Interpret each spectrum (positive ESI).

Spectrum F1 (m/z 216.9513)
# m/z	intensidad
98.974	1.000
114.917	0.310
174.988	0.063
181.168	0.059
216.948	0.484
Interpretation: Reads as inorganic or metal-containing ion. This scan alone may not settle the call. (p = 0.62). Retention 0.4 min.

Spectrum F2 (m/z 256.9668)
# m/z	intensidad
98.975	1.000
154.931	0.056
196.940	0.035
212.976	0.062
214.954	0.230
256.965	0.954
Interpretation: Reads as inorganic or metal-containing ion. (p = 0.80). Retention 0.6 min.

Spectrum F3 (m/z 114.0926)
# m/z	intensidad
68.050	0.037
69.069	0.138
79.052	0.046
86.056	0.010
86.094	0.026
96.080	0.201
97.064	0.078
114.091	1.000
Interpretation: Likely Caprolactam, OC1=NCCCCC1 (C6H11NO, [M+H]+). (p = 0.70). Retention 0.8 min.
Structure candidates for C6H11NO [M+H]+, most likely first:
- Caprolactam, OC1=NCCCCC1: 0.70
- something else: 0.30
Peaks:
- 68.050: C4H6N+
- 69.069: C5H9+
- 96.080: C6H10N+
- 97.064: C6H9O+
- 114.091: precursor

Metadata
MS platform: 6560 Q-TOF LC/MS
Study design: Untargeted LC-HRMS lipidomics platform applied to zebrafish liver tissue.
Run type: pooled QC
Project: Lipidomics of zebrafish liver tissues
